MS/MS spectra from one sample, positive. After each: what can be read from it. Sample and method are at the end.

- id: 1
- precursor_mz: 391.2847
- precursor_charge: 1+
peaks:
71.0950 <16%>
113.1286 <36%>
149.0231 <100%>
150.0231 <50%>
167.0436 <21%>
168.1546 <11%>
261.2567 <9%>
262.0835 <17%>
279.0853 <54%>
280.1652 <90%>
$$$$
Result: Likely formula C24H38O4 ([M+H]+, ion C24H39O4+). RT 1861 s.

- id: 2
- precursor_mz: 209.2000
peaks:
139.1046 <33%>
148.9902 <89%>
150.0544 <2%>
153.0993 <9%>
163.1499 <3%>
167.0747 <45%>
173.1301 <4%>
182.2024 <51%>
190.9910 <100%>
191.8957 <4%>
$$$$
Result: Best ion formula, uncertain: C13H25N2+. A better scan would help confirm this. Some main peaks are unassigned, so the spectrum may be mixed. RT 1850 s.

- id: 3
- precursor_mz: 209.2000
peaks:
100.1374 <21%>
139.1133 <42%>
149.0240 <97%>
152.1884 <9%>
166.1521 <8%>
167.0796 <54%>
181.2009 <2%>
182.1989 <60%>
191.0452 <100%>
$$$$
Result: Best ion formula, uncertain: C13H25N2+. A better scan would help confirm this. Some main peaks are unassigned, so the spectrum may be mixed. RT 1937 s.

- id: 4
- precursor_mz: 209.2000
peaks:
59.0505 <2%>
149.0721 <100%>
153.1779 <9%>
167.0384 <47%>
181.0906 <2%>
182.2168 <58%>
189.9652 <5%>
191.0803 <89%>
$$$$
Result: Best ion formula, uncertain: C13H25N2+. A better scan would help confirm this. Some main peaks are unassigned, so the spectrum may be mixed. RT 1872 s.

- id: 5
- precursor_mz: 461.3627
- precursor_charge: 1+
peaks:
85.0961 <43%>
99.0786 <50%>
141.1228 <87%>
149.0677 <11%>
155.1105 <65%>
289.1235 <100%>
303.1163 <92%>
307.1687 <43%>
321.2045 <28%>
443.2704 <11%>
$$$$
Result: Best ion formula, uncertain: C29H49O4+. This ion alone may not settle the call. Some main peaks are unassigned, so the spectrum may be mixed. RT 1865 s.

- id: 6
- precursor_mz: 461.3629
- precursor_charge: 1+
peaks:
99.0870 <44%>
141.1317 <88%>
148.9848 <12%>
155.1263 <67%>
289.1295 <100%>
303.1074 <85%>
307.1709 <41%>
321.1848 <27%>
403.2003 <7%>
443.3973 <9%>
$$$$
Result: Best ion formula, uncertain: C29H49O4+. This ion alone may not settle the call. Some main peaks are unassigned, so the spectrum may be mixed. RT 1929 s.

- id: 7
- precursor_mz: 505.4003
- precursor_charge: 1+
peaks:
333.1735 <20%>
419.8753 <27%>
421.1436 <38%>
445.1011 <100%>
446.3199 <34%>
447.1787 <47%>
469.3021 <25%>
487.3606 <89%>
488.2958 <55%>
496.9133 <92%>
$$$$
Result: Best ion formula, uncertain: C30H53N2O4+. A better scan would help confirm this. Some main peaks are unassigned, so the spectrum may be mixed. RT 1918 s.

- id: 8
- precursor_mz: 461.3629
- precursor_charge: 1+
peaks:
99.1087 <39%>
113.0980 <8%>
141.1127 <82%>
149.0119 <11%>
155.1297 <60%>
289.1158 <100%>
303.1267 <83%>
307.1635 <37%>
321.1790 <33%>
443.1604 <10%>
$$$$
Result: Best ion formula, uncertain: C29H49O4+. This ion alone may not settle the call. Some main peaks are unassigned, so the spectrum may be mixed. RT 1833 s.

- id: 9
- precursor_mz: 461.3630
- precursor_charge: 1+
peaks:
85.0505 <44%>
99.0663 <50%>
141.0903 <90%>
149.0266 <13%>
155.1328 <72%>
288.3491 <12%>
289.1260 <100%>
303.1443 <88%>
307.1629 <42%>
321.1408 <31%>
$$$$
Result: Best ion formula, uncertain: C29H49O4+. This ion alone may not settle the call. Some main peaks are unassigned, so the spectrum may be mixed. RT 1984 s.

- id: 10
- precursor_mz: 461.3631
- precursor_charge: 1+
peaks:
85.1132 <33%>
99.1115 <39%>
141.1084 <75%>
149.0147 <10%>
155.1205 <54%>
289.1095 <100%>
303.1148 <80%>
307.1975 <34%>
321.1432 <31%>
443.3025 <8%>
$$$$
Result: Best ion formula, uncertain: C29H49O4+. This ion alone may not settle the call. Some main peaks are unassigned, so the spectrum may be mixed. RT 1973 s.

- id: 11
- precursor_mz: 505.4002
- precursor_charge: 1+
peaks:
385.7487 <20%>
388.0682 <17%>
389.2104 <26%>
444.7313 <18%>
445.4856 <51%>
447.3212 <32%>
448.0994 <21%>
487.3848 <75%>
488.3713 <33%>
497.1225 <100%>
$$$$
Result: Best ion formula, uncertain: C30H53N2O4+. RT 1951 s.

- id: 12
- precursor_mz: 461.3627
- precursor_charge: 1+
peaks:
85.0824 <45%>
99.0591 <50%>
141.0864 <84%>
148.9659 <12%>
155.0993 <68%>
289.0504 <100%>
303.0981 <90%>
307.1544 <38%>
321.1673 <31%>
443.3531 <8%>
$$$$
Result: Best ion formula, uncertain: C29H49O4+. This ion alone may not settle the call. Some main peaks are unassigned, so the spectrum may be mixed. RT 1855 s.

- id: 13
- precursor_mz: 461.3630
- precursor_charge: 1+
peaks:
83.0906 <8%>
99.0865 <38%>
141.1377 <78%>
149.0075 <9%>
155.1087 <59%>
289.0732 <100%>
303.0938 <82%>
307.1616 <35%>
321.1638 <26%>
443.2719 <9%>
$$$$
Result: Best ion formula, uncertain: C29H49O4+. This ion alone may not settle the call. Some main peaks are unassigned, so the spectrum may be mixed. RT 1952 s.

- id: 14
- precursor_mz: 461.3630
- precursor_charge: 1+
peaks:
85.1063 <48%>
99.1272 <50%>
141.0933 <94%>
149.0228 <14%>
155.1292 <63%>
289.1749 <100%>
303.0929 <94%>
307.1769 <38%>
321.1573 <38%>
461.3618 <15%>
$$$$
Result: Best ion formula, uncertain: C29H49O4+. This ion alone may not settle the call. Some main peaks are unassigned, so the spectrum may be mixed. RT 1908 s.

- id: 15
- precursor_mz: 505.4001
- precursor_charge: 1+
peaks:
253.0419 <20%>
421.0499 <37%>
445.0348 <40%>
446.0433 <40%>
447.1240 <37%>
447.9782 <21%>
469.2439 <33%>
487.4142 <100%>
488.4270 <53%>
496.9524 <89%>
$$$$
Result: Best ion formula, uncertain: C30H53N2O4+. A better scan would help confirm this. Some main peaks are unassigned, so the spectrum may be mixed. RT 1864 s.

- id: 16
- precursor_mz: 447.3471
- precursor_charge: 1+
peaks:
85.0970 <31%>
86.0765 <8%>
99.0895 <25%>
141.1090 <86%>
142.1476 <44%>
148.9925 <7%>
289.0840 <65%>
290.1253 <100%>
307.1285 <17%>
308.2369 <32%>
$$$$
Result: Best ion formula, uncertain: C28H47O4+. A better scan would help confirm this. Some main peaks are unassigned, so the spectrum may be mixed. RT 1858 s.

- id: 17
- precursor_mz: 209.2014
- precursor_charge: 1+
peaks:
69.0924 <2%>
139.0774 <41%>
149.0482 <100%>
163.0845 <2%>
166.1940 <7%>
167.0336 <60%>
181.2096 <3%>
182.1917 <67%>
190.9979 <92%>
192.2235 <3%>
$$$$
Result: Reads as siloxane background ion. A better scan would help confirm this. RT 1990 s.

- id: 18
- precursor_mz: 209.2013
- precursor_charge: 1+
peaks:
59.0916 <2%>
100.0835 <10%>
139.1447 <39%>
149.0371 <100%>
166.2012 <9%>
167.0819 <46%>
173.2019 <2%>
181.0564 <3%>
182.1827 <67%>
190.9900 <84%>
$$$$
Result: Best ion formula, uncertain: C13H25N2+. A better scan would help confirm this. Some main peaks are unassigned, so the spectrum may be mixed. RT 1904 s.

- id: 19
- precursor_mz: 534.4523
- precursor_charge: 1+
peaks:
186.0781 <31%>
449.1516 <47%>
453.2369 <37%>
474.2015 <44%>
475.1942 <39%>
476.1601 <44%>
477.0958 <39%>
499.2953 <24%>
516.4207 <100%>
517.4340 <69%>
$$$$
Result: Best ion formula, uncertain: C33H60NO4+. A better scan would help confirm this. RT 1879 s.

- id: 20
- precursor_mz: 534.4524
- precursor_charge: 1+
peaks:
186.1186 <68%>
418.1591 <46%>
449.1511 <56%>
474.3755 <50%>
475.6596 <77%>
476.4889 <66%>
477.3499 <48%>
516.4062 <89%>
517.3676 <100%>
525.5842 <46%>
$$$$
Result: Best ion formula, uncertain: C33H60NO4+. A better scan would help confirm this. Some main peaks are unassigned, so the spectrum may be mixed. RT 1974 s.

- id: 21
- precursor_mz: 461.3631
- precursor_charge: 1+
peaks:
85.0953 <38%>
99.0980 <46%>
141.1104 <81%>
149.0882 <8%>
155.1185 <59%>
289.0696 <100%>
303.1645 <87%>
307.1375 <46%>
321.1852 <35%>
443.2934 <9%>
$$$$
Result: Best ion formula, uncertain: C29H49O4+. This ion alone may not settle the call. Some main peaks are unassigned, so the spectrum may be mixed. RT 1963 s.

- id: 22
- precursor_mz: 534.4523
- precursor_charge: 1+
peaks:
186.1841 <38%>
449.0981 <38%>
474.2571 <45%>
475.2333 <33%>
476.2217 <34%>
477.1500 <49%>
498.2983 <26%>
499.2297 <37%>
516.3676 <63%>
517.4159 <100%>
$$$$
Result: Best ion formula, uncertain: C33H60NO4+. A better scan would help confirm this. RT 1945 s.

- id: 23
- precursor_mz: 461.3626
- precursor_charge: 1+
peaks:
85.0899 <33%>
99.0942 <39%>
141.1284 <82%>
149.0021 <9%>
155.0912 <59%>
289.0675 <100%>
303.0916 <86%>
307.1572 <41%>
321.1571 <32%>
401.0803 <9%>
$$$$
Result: Best ion formula, uncertain: C29H49O4+. This ion alone may not settle the call. Some main peaks are unassigned, so the spectrum may be mixed. RT 1887 s.

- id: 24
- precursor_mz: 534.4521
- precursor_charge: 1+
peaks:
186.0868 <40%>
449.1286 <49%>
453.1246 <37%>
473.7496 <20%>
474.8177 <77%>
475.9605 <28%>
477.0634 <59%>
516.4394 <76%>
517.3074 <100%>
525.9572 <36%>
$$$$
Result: Best ion formula, uncertain: C33H60NO4+. A better scan would help confirm this. RT 1866 s.

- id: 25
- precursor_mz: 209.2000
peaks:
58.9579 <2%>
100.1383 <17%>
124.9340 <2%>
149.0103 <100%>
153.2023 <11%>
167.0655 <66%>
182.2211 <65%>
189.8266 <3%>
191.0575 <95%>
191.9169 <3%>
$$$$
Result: Best ion formula, uncertain: C13H25N2+. A better scan would help confirm this. Some main peaks are unassigned, so the spectrum may be mixed. RT 1882 s.

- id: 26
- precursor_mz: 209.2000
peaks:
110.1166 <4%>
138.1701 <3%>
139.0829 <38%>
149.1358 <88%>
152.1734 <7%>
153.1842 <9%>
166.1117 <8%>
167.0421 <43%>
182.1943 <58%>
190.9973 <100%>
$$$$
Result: Best ion formula, uncertain: C13H25N2+. A better scan would help confirm this. Some main peaks are unassigned, so the spectrum may be mixed. RT 1947 s.

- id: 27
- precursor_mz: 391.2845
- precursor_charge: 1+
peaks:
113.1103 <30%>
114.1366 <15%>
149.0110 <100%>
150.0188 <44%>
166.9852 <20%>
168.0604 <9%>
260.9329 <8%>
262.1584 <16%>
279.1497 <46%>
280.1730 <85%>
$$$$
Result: Best ion formula, uncertain: C24H39O4+. A better scan would help confirm this. Some main peaks are unassigned, so the spectrum may be mixed. RT 1830 s.

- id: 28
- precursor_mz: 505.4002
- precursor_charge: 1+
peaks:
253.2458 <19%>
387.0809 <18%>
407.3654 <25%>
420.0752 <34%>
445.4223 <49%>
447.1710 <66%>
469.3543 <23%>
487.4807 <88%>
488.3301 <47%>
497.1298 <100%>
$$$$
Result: Best ion formula, uncertain: C30H53N2O4+. A better scan would help confirm this. Some main peaks are unassigned, so the spectrum may be mixed. RT 1928 s.

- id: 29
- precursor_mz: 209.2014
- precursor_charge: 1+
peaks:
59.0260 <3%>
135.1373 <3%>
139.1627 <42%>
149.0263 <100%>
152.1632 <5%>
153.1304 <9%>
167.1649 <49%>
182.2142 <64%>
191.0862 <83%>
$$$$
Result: The ion is C13H25N2+. A better scan would help confirm this. Some main peaks are unassigned, so the spectrum may be mixed. RT 1968 s.

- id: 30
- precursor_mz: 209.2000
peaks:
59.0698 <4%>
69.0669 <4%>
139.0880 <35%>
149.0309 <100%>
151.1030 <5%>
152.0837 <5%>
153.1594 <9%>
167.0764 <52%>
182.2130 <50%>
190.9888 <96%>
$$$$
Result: Best ion formula, uncertain: C13H25N2+. A better scan would help confirm this. Some main peaks are unassigned, so the spectrum may be mixed. RT 1839 s.

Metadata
Source: Homo sapiens
Acquired on: LTQ Velos ETD
Method: lipidomics LC-MS/MS positive mode
Material: cerebrospinal fluid
Clinical group: reference population (no known metabolic disease)
Project: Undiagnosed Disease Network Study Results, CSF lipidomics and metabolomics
